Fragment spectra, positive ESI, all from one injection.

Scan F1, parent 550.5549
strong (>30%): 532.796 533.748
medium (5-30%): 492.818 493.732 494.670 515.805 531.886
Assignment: Composition C36H72NO2+; not identified further. This scan alone may not settle the call. RT 62.0 min.

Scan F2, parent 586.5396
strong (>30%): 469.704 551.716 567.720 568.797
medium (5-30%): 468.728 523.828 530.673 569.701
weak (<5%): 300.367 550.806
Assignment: Best ion formula, uncertain: C35H72NO5+. Some main peaks are unassigned, so the spectrum may be mixed. RT 61.6 min.

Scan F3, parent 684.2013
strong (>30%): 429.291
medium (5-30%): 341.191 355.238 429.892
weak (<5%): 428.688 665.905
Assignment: Likely siloxane background ion. This scan alone may not settle the call. (p = 0.93). RT 61.6 min.

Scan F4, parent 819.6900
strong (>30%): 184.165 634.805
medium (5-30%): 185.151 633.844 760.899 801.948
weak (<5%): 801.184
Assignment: Best ion formula, uncertain: C46H96N2O7P+. This scan alone may not settle the call. Some main peaks are unassigned, so the spectrum may be mixed. RT 61.7 min.

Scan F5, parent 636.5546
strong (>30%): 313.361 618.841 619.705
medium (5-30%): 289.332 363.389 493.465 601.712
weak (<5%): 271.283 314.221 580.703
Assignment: Best ion formula, uncertain: C39H74NO5+. This scan alone may not settle the call. Some main peaks are unassigned, so the spectrum may be mixed. RT 61.6 min.

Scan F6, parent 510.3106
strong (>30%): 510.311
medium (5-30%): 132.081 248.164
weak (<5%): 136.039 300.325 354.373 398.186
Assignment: [M+H]+ of C33H39N3O2, probably Cyasorb, CCCCCCCCOc1ccc(-c2nc(-c3ccc(C)cc3C)nc(-c3ccc(C)cc3C)n2)c(O)c1. (p = 0.82). RT 61.7 min.
Candidates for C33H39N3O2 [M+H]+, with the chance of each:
Cyasorb, CCCCCCCCOc1ccc(-c2nc(-c3ccc(C)cc3C)nc(-c3ccc(C)cc3C)n2)c(O)c1, p=82%
CCCCC(CC)COc1ccc(-c2nc(-c3ccc(C)cc3C)nc(-c3ccc(C)cc3C)n2)c(O)c1, p=3%
something else, p=15%
Annotated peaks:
132.081: C9H10N+
136.039: C7H6NO2+
248.164: C15H22NO2+
398.186: C25H24N3O2+ (loss of C8H16)
510.311: C33H40N3O2+ precursor

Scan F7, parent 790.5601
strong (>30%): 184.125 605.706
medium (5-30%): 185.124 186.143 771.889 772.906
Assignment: Composition C42H81NO10P+; not identified further. This scan alone may not settle the call. Some main peaks are unassigned, so the spectrum may be mixed. RT 61.3 min.

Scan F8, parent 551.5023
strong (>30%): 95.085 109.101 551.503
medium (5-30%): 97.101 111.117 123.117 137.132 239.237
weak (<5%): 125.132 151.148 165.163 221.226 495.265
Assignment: Composition C35H67O4+; not identified further. (p = 1.00). RT 61.6 min.
Annotated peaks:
95.085: C7H11+
97.101: C7H13+
109.101: C8H13+
111.117: C8H15+
123.117: C9H15+
125.132: C9H17+
137.132: C10H17+
151.148: C11H19+
165.163: C12H21+
221.226: C16H29+
239.237: C16H31O+
551.503: C35H67O4+ precursor

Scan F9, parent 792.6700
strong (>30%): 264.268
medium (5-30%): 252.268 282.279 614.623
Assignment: Probably HexCer 42:2;O2, C48H91NO8, as [M+H-H2O]+. (p = 0.82). RT 61.9 min.
Annotated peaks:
252.268: C17H34N+
264.268: C18H34N+
282.279: C18H36NO+
614.623: C42H80NO+ (loss of C6H10O6)

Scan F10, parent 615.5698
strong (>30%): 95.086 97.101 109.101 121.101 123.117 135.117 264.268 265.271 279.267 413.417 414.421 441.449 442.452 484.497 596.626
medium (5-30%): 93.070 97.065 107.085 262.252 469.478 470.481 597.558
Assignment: Best ion formula, uncertain: C41H75O3+. (p = 0.51). RT 61.5 min.
Candidates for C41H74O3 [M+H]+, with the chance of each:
CCCCCC=CCC=CCCCCCCCCC1(CCCCCCCCC=CCC=CCCCCC)OCC(CCO)O1, p=38%
something else, p=62%
Annotated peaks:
93.070: C7H9+
95.086: C7H11+
97.065: C6H9O+
97.101: C7H13+
107.085: C8H11+
109.101: C8H13+
121.101: C9H13+
123.117: C9H15+
135.117: C10H15+
279.267: C19H35O+
414.421: C30H54+•
442.452: C32H58+•
469.478: C34H61+ (loss of C7H14O3)
470.481: C34H62+•
484.497: C35H64+•
597.558: C41H73O2+ (loss of H2O)

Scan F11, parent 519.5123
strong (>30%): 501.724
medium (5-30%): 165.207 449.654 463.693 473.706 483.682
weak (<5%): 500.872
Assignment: Best ion formula, uncertain: C35H67O2+. This scan alone may not settle the call. Some main peaks are unassigned, so the spectrum may be mixed. RT 61.5 min.

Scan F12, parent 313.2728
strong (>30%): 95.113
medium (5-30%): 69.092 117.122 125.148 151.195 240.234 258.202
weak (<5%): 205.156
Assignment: Composition C19H37O3+; not identified further. This scan alone may not settle the call. Some main peaks are unassigned, so the spectrum may be mixed. RT 61.6 min.

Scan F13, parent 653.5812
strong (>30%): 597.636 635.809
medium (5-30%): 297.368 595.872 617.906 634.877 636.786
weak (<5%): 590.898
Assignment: Likely inorganic or metal-containing ion. This scan alone may not settle the call. (p = 0.78). RT 62.0 min.

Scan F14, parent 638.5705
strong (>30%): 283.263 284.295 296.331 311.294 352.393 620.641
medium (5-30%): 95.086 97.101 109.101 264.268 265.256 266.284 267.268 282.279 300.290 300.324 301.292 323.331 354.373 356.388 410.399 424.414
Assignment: Composition C39H76NO5+; not identified further. (p = 0.94). RT 62.0 min.
Annotated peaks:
95.086: C7H11+
97.101: C7H13+
109.101: C8H13+
264.268: C18H34N+
266.284: C18H36N+
267.268: C18H35O+
282.279: C18H36NO+
283.263: C18H35O2+
284.295: C18H38NO+
296.331: C20H42N+
300.290: C18H38NO2+
300.324: C19H42NO+
311.294: C20H39O2+
323.331: C22H43O+
352.393: C24H50N+
354.373: C23H48NO+
356.388: C23H50NO+
410.399: C26H52NO2+
424.414: C27H54NO2+

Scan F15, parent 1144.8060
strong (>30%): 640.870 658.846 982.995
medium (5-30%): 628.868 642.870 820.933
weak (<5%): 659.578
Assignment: Best ion formula, uncertain: C62H114NO17+. This scan alone may not settle the call. Some main peaks are unassigned, so the spectrum may be mixed. RT 62.1 min.

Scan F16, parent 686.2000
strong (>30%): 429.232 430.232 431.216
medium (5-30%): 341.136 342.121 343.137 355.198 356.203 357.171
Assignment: Likely siloxane background ion. This scan alone may not settle the call. (p = 0.93). RT 61.7 min.

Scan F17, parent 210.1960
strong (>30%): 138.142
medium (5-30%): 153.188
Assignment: Composition C12H24N3+; not identified further. This scan alone may not settle the call. RT 61.5 min.

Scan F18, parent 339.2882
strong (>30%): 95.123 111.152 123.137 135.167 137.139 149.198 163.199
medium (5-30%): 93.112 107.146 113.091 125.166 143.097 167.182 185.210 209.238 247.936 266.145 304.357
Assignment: Composition C21H39O3+; not identified further. This scan alone may not settle the call. Some main peaks are unassigned, so the spectrum may be mixed. RT 61.9 min.

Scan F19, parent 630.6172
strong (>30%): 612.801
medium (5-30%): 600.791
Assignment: Composition C42H80NO2+; not identified further. This scan alone may not settle the call. Some main peaks are unassigned, so the spectrum may be mixed. RT 61.9 min.

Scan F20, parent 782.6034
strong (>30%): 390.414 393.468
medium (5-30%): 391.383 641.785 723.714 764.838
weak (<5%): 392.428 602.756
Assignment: Best ion formula, uncertain: C45H85NO7P+. This scan alone may not settle the call. Some main peaks are unassigned, so the spectrum may be mixed. RT 61.6 min.

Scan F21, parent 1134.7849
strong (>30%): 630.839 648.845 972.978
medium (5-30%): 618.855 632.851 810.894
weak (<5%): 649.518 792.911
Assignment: Composition C60H112NO18+; not identified further. This scan alone may not settle the call. RT 61.7 min.

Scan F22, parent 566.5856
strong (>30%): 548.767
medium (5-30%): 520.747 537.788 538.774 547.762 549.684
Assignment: Composition C37H76NO2+; not identified further. This scan alone may not settle the call. RT 62.0 min.

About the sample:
Species: Homo sapiens
Acquired on: LTQ Orbitrap Velos
Study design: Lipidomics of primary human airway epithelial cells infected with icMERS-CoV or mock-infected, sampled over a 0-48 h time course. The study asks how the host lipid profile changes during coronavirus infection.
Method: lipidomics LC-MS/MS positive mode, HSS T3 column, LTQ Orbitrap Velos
Treatment: icMERS-CoV infection
Time: 0 h
Material: primary human airway epithelial cells
Data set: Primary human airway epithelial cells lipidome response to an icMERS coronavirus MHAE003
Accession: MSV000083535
